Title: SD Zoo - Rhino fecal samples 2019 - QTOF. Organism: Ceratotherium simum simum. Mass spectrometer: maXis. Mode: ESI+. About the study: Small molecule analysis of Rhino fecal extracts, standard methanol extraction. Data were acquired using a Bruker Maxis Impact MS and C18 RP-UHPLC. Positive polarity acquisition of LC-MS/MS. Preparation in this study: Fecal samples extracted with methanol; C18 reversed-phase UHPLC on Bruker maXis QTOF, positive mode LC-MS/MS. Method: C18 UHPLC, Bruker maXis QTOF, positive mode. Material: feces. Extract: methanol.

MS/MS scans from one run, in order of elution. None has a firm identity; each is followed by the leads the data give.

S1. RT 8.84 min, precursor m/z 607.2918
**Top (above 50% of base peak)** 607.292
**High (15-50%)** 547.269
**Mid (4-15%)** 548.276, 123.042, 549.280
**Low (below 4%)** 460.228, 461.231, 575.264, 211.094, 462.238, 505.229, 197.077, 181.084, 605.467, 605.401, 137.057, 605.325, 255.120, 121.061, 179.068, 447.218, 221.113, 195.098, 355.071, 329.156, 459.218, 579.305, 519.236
Tentative composition C36H39N4O5+. This scan alone may not settle the call. Estimated probability 0.76.
Peaks:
m/z 221.113 C8H17N2O5+
m/z 329.156 C23H21O2+
m/z 355.071 C21H11N2O4+
m/z 460.228 C32H30NO2+
m/z 462.238 C27H32N3O4+
m/z 519.236 C32H31N4O3+ loss of C4H8O2
m/z 547.269 C34H35N4O3+ loss of C2H4O2
m/z 575.264 C35H35N4O4+ loss of CH4O
m/z 607.292 C36H39N4O5+ precursor

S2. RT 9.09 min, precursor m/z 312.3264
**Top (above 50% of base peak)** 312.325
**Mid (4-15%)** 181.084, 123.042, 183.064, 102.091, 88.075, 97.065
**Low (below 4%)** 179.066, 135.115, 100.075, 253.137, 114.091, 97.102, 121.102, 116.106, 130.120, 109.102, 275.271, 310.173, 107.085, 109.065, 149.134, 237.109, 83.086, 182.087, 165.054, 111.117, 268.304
Composition C20H42NO+; not identified further. This scan alone may not settle the call.

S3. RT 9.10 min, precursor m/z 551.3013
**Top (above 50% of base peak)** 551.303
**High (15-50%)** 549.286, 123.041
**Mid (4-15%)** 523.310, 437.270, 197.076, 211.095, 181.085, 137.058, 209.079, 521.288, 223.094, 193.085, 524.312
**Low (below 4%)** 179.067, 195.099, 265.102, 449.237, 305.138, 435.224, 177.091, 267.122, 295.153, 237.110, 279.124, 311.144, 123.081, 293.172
Mass differences fit CH2O to 521.288.

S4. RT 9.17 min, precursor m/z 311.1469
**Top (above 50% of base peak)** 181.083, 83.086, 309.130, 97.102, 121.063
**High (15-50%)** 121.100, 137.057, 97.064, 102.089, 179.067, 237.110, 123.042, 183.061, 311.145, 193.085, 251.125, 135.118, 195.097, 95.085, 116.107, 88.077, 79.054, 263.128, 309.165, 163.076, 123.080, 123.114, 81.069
Tentative composition C14H24NaO6+. This scan alone may not settle the call. Estimated probability 0.74.
Peaks:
m/z 79.054 C6H7+
m/z 83.086 C6H11+
m/z 95.085 C7H11+
m/z 97.064 C6H9O+
m/z 97.102 C7H13+
m/z 123.080 C8H11O+
m/z 135.118 C10H15+
m/z 163.076 C10H11O2+
m/z 251.125 C12H20NaO4+ loss of C2H4O2
m/z 311.145 C14H24NaO6+ precursor

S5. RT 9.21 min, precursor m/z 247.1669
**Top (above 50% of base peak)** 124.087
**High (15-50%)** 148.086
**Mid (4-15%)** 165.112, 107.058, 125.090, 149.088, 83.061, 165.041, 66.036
Tentative composition C12H19N6+. Estimated probability 0.74.
Peaks:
m/z 83.061 C4H7N2+
m/z 124.087 C6H10N3+
m/z 148.086 C8H10N3+ loss of C4H9N3

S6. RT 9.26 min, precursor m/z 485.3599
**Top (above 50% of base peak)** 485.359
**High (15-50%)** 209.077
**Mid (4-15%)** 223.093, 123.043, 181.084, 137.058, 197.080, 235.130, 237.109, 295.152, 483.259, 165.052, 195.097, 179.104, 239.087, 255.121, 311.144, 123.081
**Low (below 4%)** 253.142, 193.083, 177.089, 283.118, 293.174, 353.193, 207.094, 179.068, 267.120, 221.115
Tentative composition C29H50NaO4+. This ion alone may not settle the call. Estimated probability 0.85.
Peaks:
m/z 123.081 C8H11O+
m/z 177.089 C9H14NaO2+
m/z 179.104 C9H16NaO2+
m/z 221.115 C11H18NaO3+
m/z 223.093 C10H16NaO4+
m/z 485.359 C29H50NaO4+ precursor

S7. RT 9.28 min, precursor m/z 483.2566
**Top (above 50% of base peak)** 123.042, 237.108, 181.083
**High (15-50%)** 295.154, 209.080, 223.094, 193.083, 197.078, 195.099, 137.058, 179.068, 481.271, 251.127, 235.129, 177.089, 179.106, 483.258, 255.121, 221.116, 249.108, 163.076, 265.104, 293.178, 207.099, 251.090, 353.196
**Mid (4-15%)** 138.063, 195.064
Tentative composition C23H40NaO9+. This scan alone may not settle the call. Estimated probability 0.72.
Peaks:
m/z 163.076 C10H11O2+
m/z 177.089 C9H14NaO2+
m/z 195.064 C8H12NaO4+
m/z 207.099 C10H16NaO3+
m/z 221.116 C11H18NaO3+
m/z 223.094 C10H16NaO4+
m/z 249.108 C12H18NaO4+
m/z 265.104 C12H18NaO5+
m/z 483.258 C23H40NaO9+ precursor

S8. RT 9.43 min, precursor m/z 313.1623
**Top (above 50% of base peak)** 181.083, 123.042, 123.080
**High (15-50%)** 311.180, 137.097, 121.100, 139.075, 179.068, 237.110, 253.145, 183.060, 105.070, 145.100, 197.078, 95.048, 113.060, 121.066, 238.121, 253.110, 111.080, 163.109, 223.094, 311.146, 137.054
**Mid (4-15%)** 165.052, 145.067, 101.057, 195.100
C14H26NaO6+; most likely C14H26O6 as [M+Na]+. No structure assigned. This scan alone may not settle the call. Estimated probability 0.72.
Peaks:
m/z 95.048 C6H7O+
m/z 105.070 C8H9+
m/z 111.080 C7H11O+
m/z 113.060 C6H9O2+
m/z 121.100 C9H13+
m/z 123.080 C8H11O+
m/z 137.097 C9H13O+
m/z 139.075 C8H11O2+
m/z 163.109 C9H16NaO+
m/z 223.094 C10H16NaO4+ loss of C4H10O2
m/z 253.145 C14H21O4+ loss of H5NaO2

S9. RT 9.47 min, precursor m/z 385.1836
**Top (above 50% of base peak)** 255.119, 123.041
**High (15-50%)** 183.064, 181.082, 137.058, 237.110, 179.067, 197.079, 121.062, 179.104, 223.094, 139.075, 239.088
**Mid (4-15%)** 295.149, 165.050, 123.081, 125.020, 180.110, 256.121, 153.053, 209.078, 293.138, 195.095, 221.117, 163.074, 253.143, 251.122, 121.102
Tentative composition C17H30NaO8+. Estimated probability 0.60.
Peaks:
m/z 121.102 C9H13+
m/z 123.081 C8H11O+
m/z 125.020 C4H6NaO3+
m/z 139.075 C8H11O2+
m/z 153.053 C6H10NaO3+
m/z 163.074 C8H12NaO2+
m/z 179.104 C9H16NaO2+
m/z 223.094 C10H16NaO4+
m/z 239.088 C10H16NaO5+

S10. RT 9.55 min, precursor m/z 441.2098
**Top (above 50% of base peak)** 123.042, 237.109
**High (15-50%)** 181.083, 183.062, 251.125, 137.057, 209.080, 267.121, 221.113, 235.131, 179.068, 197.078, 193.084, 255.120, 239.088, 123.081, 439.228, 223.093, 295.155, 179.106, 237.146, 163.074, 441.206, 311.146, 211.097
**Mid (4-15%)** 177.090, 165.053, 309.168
C20H34NaO9+; most likely C20H34O9 as [M+Na]+. No structure assigned. This scan alone may not settle the call. Estimated probability 0.79.
Peaks:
m/z 123.081 C8H11O+
m/z 163.074 C8H12NaO2+
m/z 177.090 C9H14NaO2+
m/z 179.106 C11H15O2+
m/z 211.097 C11H15O4+
m/z 223.093 C10H16NaO4+
m/z 237.146 C12H22NaO3+
m/z 239.088 C10H16NaO5+
m/z 251.125 C12H20NaO4+
m/z 309.168 C15H26NaO5+
m/z 311.146 C14H24NaO6+
m/z 441.206 C20H34NaO9+ precursor

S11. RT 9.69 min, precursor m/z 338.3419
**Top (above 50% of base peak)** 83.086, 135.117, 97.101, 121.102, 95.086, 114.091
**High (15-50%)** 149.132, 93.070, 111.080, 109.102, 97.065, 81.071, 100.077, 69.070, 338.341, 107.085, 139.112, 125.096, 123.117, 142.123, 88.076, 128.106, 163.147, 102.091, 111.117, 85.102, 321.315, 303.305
C22H44NO+; most likely C22H43NO as [M+H]+. No structure assigned. Estimated probability 0.95.
Peaks:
m/z 69.070 C5H9+
m/z 81.071 C6H9+
m/z 83.086 C6H11+
m/z 85.102 C6H13+
m/z 88.076 C4H10NO+
m/z 93.070 C7H9+
m/z 95.086 C7H11+
m/z 97.065 C6H9O+
m/z 97.101 C7H13+
m/z 100.077 C5H10NO+
m/z 102.091 C5H12NO+
m/z 107.085 C8H11+
m/z 109.102 C8H13+
m/z 111.080 C7H11O+
m/z 111.117 C8H15+
m/z 114.091 C6H12NO+
m/z 121.102 C9H13+
m/z 123.117 C9H15+
m/z 125.096 C8H13O+
m/z 135.117 C10H15+
m/z 139.112 C9H15O+
m/z 142.123 C8H16NO+
m/z 149.132 C11H17+
m/z 163.147 C12H19+
m/z 303.305 C22H39+ loss of H2O + NH3
m/z 321.315 C22H41O+ loss of NH3
m/z 338.341 C22H44NO+ precursor

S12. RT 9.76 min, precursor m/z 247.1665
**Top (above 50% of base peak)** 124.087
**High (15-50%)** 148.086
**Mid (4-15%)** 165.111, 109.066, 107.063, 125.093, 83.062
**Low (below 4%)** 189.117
Tentative composition C12H19N6+. Estimated probability 0.74.
Peaks:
m/z 83.062 C4H7N2+
m/z 124.087 C6H10N3+
m/z 148.086 C8H10N3+ loss of C4H9N3

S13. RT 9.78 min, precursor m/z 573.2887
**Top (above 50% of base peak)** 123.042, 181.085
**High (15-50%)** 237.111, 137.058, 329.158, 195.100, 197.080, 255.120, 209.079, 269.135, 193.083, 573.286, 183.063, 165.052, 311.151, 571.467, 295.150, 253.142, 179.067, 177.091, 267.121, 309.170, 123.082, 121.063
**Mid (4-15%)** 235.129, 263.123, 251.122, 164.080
Candidate ion formulas, none certain: C26H46NaO12+ 0.12.

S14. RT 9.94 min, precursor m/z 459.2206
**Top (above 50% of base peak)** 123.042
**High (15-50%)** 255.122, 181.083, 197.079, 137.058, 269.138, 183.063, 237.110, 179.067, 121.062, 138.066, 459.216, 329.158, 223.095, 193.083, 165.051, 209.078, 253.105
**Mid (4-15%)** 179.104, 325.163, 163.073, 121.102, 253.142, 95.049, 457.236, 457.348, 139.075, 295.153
Tentative composition C20H36NaO10+. This ion alone may not settle the call. Estimated probability 0.84.
Peaks:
m/z 95.049 C6H7O+
m/z 121.102 C9H13+
m/z 139.075 C8H11O2+
m/z 163.073 C8H12NaO2+
m/z 179.104 C9H16NaO2+
m/z 223.095 C10H16NaO4+
m/z 253.105 C11H18NaO5+
m/z 459.216 C20H36NaO10+ precursor

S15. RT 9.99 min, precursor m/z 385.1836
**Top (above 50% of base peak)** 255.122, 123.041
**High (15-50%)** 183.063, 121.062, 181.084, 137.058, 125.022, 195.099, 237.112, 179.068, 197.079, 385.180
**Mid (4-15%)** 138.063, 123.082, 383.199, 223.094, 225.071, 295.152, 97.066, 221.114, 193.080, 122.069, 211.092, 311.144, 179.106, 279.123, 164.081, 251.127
Tentative composition C17H30NaO8+. Estimated probability 0.60.
Peaks:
m/z 97.066 C6H9O+
m/z 123.082 C8H11O+
m/z 125.022 C4H6NaO3+
m/z 179.106 C11H15O2+
m/z 221.114 C11H18NaO3+
m/z 223.094 C10H16NaO4+
m/z 311.144 C14H24NaO6+ loss of C3H6O2
m/z 385.180 C17H30NaO8+ precursor

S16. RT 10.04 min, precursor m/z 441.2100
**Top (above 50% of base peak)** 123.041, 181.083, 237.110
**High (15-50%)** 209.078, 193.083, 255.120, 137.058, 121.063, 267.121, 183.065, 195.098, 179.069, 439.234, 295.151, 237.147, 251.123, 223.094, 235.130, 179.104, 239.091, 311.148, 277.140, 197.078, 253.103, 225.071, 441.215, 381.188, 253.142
C20H34NaO9+; most likely C20H34O9 as [M+Na]+. No structure assigned. This scan alone may not settle the call. Estimated probability 0.74.
Peaks:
m/z 179.104 C9H16NaO2+
m/z 223.094 C10H16NaO4+
m/z 253.103 C11H18NaO5+
m/z 277.140 C14H22NaO4+
m/z 381.188 C18H30NaO7+ loss of C2H4O2
m/z 441.215 C20H34NaO9+ precursor

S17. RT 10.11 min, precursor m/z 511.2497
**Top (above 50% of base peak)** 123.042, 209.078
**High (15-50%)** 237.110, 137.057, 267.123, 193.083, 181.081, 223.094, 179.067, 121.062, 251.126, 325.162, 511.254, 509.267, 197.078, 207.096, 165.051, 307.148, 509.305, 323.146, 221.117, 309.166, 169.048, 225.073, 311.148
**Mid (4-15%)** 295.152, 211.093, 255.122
Tentative composition C22H35N6O8+. This spectrum alone may not be enough to confirm it. Estimated probability 0.58.
Candidates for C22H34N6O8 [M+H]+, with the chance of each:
CC(NC(=O)C1CCCN1C(=O)CNC(=O)C1CC(O)CN1C(=O)C1CCCN1C(=O)CN)C(=O)O: 0.39
other: 0.61
Peaks:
m/z 221.117 C13H17O3+
m/z 223.094 C8H11N6O2+
m/z 511.254 C22H35N6O8+ precursor

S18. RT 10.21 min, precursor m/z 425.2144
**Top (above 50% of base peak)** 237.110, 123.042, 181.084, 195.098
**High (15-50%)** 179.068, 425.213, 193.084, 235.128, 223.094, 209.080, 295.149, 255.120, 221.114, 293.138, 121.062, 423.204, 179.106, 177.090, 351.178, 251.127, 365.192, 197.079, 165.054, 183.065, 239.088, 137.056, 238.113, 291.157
C20H34NaO8+; most likely C20H34O8 as [M+Na]+. No structure assigned. Estimated probability 0.89.
Peaks:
m/z 179.106 C11H15O2+
m/z 221.114 C11H18NaO3+
m/z 223.094 C10H16NaO4+
m/z 239.088 C10H16NaO5+
m/z 293.138 C14H22NaO5+
m/z 365.192 C18H30NaO6+ loss of C2H4O2
m/z 425.213 C20H34NaO8+ precursor

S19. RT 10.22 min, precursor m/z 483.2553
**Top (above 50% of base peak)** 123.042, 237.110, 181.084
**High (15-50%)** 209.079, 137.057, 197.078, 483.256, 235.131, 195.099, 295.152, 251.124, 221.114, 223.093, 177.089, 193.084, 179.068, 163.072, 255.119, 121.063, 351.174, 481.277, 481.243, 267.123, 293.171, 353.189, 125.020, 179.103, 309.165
Tentative composition C23H40NaO9+. This scan alone may not settle the call. Estimated probability 0.72.
Peaks:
m/z 125.020 C4H6NaO3+
m/z 163.072 C8H12NaO2+
m/z 177.089 C9H14NaO2+
m/z 179.103 C9H16NaO2+
m/z 221.114 C11H18NaO3+
m/z 223.093 C10H16NaO4+
m/z 251.124 C12H20NaO4+
m/z 293.171 C15H26NaO4+
m/z 483.256 C23H40NaO9+ precursor
